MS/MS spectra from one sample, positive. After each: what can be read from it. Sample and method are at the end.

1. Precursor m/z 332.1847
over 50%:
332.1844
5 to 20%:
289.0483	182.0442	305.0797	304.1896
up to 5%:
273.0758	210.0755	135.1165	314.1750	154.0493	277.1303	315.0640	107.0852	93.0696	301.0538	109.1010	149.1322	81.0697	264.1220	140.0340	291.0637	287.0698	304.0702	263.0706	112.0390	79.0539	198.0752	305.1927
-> Mass differences fit H2O to 314.1750, CO to 304.1896, C5H8 to 264.1220. The ion is C19H26NO4+. Elutes at 325 s.

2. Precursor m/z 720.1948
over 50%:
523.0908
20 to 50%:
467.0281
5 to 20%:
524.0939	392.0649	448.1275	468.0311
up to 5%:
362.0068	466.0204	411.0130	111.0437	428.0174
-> Formula: undetermined. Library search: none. Elutes at 325 s.

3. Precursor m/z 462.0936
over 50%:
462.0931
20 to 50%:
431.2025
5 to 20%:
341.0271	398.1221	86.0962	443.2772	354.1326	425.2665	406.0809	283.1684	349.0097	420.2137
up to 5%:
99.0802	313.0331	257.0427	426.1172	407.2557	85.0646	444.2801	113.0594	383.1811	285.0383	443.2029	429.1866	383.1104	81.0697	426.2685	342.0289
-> Mass differences fit HCl to 426.1172. Fragments with one fitting formula: 99.0802 C6H11O+, 86.0962 C5H12N+, 85.0646 C5H9O+. Possible markers: 86.0962 (leucine or isoleucine immonium). Formula: undetermined. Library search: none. Elutes at 325 s.

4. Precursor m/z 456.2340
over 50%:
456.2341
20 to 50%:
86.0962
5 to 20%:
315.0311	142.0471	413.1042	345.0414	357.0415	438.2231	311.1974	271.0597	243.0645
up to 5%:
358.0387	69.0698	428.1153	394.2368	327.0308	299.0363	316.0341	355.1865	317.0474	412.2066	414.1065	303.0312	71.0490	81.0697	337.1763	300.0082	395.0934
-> Mass differences fit H2O to 438.2231. Likely formula C24H35NO6 ([M+Na]+, ion C24H35NNaO6+). Elutes at 326 s.

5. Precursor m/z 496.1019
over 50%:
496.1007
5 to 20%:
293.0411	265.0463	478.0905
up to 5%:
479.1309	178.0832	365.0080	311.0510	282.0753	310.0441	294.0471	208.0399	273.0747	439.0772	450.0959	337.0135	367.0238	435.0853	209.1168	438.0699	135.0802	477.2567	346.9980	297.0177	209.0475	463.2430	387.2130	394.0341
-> Mass differences fit H2O to 478.0905, CH2O2 to 450.0959. Fragments with one fitting formula: 135.0802 C9H11O+. Ranked ion formulas (unconfirmed): C23H23NNaO8S+ 0.73. If right, neutral C23H23NO8S, [M+Na]+. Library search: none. Elutes at 326 s.

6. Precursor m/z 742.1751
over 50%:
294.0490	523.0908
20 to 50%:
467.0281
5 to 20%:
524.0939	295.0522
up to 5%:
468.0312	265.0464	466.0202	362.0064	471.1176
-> Ranked ion formulas (unconfirmed): C22H42NNaO23P+ 0.13. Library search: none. Elutes at 326 s.

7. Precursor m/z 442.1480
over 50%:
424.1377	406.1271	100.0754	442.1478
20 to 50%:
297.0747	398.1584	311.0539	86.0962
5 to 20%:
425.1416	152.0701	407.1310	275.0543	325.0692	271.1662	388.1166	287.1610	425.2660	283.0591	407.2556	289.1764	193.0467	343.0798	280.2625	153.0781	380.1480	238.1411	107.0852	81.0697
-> Mass differences fit H2O to 424.1377, 2 H2O to 406.1271, CO2 to 398.1584. Best ion formula, uncertain: C23H24NO8+. Elutes at 328 s.

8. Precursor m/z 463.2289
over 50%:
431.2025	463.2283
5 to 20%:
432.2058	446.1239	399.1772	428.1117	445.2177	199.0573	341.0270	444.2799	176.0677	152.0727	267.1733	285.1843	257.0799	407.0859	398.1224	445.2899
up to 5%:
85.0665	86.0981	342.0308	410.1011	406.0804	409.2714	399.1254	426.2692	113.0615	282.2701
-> Mass differences fit CH4O to 431.2025. Formula: undetermined. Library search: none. Elutes at 328 s.

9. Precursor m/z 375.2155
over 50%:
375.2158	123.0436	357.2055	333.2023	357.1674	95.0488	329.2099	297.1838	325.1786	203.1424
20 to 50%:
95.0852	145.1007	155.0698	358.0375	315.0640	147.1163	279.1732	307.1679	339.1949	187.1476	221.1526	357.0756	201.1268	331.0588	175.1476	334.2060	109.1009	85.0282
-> Mass differences fit H2O to 357.2055, 2 H2O to 339.1949, CH2O2 to 329.2099. Likely formula C22H30O5 ([M+H]+, ion C22H31O5+). Class: Prenol lipids. Elutes at 329 s.

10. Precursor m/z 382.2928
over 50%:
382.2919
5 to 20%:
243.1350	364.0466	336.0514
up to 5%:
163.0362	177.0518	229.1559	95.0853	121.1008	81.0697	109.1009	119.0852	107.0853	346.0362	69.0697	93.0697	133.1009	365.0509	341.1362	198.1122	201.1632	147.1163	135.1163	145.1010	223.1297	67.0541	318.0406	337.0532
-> Fragments with one fitting formula: 121.1008 C9H13+, 95.0853 C7H11+, 81.0697 C6H9+. Formula: undetermined. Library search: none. Elutes at 329 s.

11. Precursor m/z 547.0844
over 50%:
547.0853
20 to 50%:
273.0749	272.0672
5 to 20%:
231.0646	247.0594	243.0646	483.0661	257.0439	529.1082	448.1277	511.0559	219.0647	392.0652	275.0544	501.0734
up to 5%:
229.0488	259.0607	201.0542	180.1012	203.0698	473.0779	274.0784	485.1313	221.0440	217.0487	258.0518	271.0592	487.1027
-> Likely formula C28H18O12 ([M+H]+, ion C28H19O12+). Elutes at 329 s.

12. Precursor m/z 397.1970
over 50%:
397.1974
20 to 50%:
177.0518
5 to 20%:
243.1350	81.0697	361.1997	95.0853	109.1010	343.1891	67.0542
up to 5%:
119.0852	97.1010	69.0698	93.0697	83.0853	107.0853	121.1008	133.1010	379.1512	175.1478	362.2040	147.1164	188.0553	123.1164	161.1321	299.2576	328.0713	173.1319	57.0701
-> Best ion formula, uncertain: C22H30NaO5+. Elutes at 330 s.

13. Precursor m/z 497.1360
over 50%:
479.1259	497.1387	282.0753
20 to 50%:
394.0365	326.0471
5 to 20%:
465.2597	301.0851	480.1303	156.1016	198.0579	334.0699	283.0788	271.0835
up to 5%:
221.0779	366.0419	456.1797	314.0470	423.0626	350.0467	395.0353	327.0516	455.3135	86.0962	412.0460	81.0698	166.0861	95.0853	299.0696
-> Mass differences fit H2O to 479.1259. Fragments with one fitting formula: 156.1016 C8H14NO2+. Ranked ion formulas (unconfirmed): C25H25N2O7S+ 0.64. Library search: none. Elutes at 330 s.

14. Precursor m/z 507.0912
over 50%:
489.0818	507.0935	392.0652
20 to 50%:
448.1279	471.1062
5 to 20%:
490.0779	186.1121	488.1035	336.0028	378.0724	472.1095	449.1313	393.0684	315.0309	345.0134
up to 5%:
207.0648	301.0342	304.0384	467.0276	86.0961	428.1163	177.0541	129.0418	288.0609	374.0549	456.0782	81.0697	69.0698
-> Mass differences fit H2O to 489.0818. Best ion formula, uncertain: C26H19O11+. A better scan would help confirm this. Elutes at 330 s.

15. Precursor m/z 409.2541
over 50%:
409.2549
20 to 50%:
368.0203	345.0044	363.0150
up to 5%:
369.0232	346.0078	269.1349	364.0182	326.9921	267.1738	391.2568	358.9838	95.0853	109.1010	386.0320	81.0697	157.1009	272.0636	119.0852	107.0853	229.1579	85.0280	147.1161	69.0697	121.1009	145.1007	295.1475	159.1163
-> Fragments with one fitting formula: 109.1010 C8H13+, 95.0853 C7H11+. Formula: undetermined. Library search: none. Elutes at 330 s.

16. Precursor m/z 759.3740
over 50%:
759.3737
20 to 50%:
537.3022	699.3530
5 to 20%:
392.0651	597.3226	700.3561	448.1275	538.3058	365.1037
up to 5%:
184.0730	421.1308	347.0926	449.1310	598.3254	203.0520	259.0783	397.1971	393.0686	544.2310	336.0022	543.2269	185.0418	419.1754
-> Mass differences fit C2H4O2 to 699.3530, C6H10O5 to 597.3226. Formula: undetermined. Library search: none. Elutes at 330 s.

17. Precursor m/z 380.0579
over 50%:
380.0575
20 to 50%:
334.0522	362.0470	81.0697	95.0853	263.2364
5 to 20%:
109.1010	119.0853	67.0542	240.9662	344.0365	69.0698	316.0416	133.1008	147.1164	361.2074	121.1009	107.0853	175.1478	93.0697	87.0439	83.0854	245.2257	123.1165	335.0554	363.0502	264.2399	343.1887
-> Mass differences fit H2O to 362.0470, 2 H2O to 344.0365, CH2O2 to 334.0522, CH2O2 + H2O to 316.0416. Fragments with one fitting formula: 109.1010 C8H13+, 95.0853 C7H11+, 81.0697 C6H9+. Ranked ion formulas (unconfirmed): C14H15NNaO10+ 0.68; C20H14NO5S+ 0.31. If right, neutral C14H15NO10, [M+Na]+. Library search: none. Elutes at 331 s.

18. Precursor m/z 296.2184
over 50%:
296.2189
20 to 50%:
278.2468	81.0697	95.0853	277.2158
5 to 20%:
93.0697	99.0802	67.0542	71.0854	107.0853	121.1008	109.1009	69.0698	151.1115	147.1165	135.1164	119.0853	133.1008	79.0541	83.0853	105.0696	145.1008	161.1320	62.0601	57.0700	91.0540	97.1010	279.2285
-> Fragments with one fitting formula: 95.0853 C7H11+, 93.0697 C7H9+, 81.0697 C6H9+. Formula: undetermined. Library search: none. Elutes at 331 s.

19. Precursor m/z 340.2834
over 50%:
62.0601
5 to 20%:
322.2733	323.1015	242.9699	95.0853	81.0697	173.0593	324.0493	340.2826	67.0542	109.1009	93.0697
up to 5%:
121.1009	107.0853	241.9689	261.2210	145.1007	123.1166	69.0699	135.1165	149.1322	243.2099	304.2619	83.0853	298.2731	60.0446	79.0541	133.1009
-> Mass differences fit H2O to 322.2733. Likely formula C20H37NO3 ([M+H]+, ion C20H38NO3+). Class: Organonitrogen compounds. Elutes at 332 s.

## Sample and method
Sample origin: Alternaria
Acquired on: Q Exactive
Study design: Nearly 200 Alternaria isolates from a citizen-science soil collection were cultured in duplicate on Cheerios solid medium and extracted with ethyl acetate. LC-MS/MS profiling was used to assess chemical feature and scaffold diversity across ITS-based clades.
Extract: ethyl acetate
Material: fungal culture extract
Time: 3 weeks
Method: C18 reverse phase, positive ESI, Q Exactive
Project: Chemical and Genetic Fungal Diversity
